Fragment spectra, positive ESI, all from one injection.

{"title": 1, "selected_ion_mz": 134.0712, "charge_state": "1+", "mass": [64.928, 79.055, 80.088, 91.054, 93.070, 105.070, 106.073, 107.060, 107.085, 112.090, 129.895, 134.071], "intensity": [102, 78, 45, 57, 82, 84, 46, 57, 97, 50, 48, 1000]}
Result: Best ion formula, uncertain: C7H8N3+. A better scan would help confirm this. Retention 7.8 min.

{"title": 2, "selected_ion_mz": 247.2421, "charge_state": "1+", "mass": [67.054, 69.070, 70.972, 79.054, 81.070, 83.086, 93.070, 95.086, 97.102, 107.086, 109.101, 115.956, 121.101, 123.117, 124.087, 135.117, 149.133, 163.148, 170.039, 177.164, 185.214, 191.178, 247.242], "intensity": [123, 112, 45, 133, 260, 58, 275, 224, 47, 282, 270, 52, 429, 66, 1000, 384, 225, 160, 57, 130, 54, 75, 746], "assignment": ["C5H7+", "C5H9+", "", "C6H7+", "C6H9+", "C6H11+", "C7H9+", "C7H11+", "C7H13+", "C8H11+", "C8H13+", "", "C9H13+", "C9H15+", "", "C10H15+", "C11H17+ (loss of C7H14)", "C12H19+ (loss of C6H12)", "", "C13H21+ (loss of C5H10)", "", "", "precursor"]}
Result: Ion formula C18H31+; adduct and structure open. (p = 1.00). Retention 7.8 min.
Ranked candidates: octadeca-7,9,12-trien-6-ol, CCCCCC=CCC=CC=CC(O)CCCCC as [M+H-H2O]+ (0.16) | octadeca-9,12,15-trien-8-ol, CCC=CCC=CCC=CC(O)CCCCCCC as [M+H-H2O]+ (0.08) | octadeca-3,6,9,12-tetraene, CCC=CCC=CCC=CCC=CCCCCC as [M+H]+ (0.06) | none of these (0.70)

{"title": 3, "selected_ion_mz": 425.2860, "charge_state": "1+", "mass": [69.070, 90.977, 95.086, 123.042, 237.110, 256.857, 289.038, 355.179, 425.289], "intensity": [60, 69, 62, 146, 81, 56, 53, 67, 1000], "assignment": ["C5H9+", "", "C7H11+", "C5H8NaO2+", "C11H18NaO4+", "", "", "", "precursor"]}
Result: Best ion formula, uncertain: C22H42NaO6+. A better scan would help confirm this. (p = 0.88). Retention 7.9 min.
Ranked candidates for C22H42O6 [M+Na]+: Span 40, CCCCCCCCCCCCCCCC(=O)OCC(O)C1OCC(O)C1O (0.22) | none of these (0.78)

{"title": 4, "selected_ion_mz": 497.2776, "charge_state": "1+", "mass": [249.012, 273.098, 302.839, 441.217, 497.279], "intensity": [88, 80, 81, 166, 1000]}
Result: Best ion formula, uncertain: C28H43NaO4P+. Another ion of the same compound would help confirm this. Retention 7.8 min.

{"title": 5, "selected_ion_mz": 251.1254, "charge_state": "1+", "mass": [178.882, 184.141, 193.084, 251.126], "intensity": [69, 64, 796, 1000], "assignment": ["", "", "C9H14NaO3+ (loss of C3H6O)", "precursor"]}
Result: Best ion formula, uncertain: C12H20NaO4+. (p = 0.88). Retention 7.7 min.

{"title": 6, "selected_ion_mz": 230.1401, "charge_state": "1+", "mass": [124.087, 125.985, 148.087, 230.140], "intensity": [98, 79, 117, 1000], "assignment": ["C6H10N3+", "", "C8H10N3+ (loss of C4H6N2)", "precursor"]}
Result: Best ion formula, uncertain: C12H16N5+. (p = 0.50). Retention 7.6 min.

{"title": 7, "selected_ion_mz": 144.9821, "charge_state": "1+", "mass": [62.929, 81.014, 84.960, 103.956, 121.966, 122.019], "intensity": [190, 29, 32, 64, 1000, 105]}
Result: Reads as inorganic or metal-containing ion. (p = 0.80). Retention 7.7 min.

{"title": 8, "selected_ion_mz": 194.1175, "charge_state": "1+", "mass": [58.066, 107.049, 135.044, 136.047, 194.118], "intensity": [181, 30, 591, 23, 1000], "assignment": ["C3H8N+", "C7H7O+ (loss of C4H9NO)", "C8H7O2+ (loss of C3H9N)", "", "precursor"]}
Result: [M]+ of C11H16NO2; best candidate, uncertain: (4-carboxyphenyl)methyl-trimethylazanium, C[N+](C)(C)Cc1ccc(C(=O)O)cc1. (p = 0.58). Retention 7.7 min.
Ranked candidates for C11H16NO2 [M]+: (4-carboxyphenyl)methyl-trimethylazanium, C[N+](C)(C)Cc1ccc(C(=O)O)cc1 (0.58) | (3-carboxyphenyl)methyl-trimethylazanium, C[N+](C)(C)Cc1cccc(C(=O)O)c1 (0.06) | none of these (0.36)

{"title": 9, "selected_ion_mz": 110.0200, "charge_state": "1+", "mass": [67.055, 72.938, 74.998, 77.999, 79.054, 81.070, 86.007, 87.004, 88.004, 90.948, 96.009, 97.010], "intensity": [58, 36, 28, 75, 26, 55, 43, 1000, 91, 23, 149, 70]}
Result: No confident match or formula. Retention 7.8 min.

{"title": 10, "selected_ion_mz": 256.2634, "charge_state": "1+", "mass": [57.070, 62.010, 71.086, 74.061, 83.085, 85.101, 88.076, 102.091, 120.857, 140.069, 199.217, 217.005, 256.264], "intensity": [46, 20, 33, 18, 22, 20, 117, 85, 19, 35, 26, 19, 1000], "assignment": ["C4H9+", "", "C5H11+", "C3H8NO+", "C6H11+", "C6H13+", "C4H10NO+", "C5H12NO+", "", "", "", "", "precursor"]}
Result: Likely Palmitamide, CCCCCCCCCCCCCCCC(N)=O or a close isomer (C16H33NO, [M+H]+). Likely class: Fatty Acyls. (p = 0.90). Retention 7.5 min.
Ranked candidates for C16H33NO [M+H]+: Palmitamide, CCCCCCCCCCCCCCCC(N)=O (0.90) | none of these (0.10)

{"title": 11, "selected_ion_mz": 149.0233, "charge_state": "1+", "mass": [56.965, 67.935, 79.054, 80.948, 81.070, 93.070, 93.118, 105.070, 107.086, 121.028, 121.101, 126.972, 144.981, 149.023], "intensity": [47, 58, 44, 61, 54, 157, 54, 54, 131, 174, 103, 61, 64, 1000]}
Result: Best ion formula, uncertain: C8H5O3+. Retention 7.8 min.

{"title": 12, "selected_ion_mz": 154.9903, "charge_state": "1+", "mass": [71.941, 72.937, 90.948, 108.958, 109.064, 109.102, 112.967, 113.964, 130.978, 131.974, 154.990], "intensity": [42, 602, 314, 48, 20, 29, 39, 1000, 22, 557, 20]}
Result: Reads as inorganic or metal-containing ion. (p = 0.80). Retention 7.5 min.

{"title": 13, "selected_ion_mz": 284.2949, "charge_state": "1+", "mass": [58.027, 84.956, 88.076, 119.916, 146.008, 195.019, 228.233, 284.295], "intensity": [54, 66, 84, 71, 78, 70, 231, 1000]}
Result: C18H38NO+; most likely C18H37NO as [M+H]+. No structure assigned. Retention 7.9 min.

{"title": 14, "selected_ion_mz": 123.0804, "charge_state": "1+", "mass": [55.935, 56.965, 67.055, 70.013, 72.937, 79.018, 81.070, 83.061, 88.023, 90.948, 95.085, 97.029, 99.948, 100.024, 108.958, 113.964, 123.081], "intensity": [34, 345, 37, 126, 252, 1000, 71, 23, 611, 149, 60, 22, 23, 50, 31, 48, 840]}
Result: C8H11O+; most likely C8H10O as [M+H]+. No structure assigned. Retention 7.4 min.

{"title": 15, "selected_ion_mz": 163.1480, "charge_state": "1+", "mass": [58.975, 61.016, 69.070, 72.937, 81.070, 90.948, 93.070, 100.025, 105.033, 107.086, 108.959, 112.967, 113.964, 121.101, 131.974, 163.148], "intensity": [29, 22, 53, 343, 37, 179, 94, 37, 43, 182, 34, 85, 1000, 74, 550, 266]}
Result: Ion formula C12H19+; adduct and structure open. A better scan would help confirm this. Much of the strong signal is not assigned to this ion. Retention 7.6 min.

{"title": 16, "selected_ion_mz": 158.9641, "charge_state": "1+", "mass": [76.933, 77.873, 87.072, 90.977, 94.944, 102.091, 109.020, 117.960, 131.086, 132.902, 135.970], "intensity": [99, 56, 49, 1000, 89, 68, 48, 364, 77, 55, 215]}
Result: Reads as inorganic or metal-containing ion. (p = 0.80). Retention 7.5 min.

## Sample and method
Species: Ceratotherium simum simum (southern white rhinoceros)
MS platform: Q Exactive
Sample metadata: health: healthy; extract: methanol-water (1:1); material: feces; method: C18 reverse phase, positive ESI, Q Exactive; sex: male
Dataset: SD Zoo - Rhino fecal samples 2019
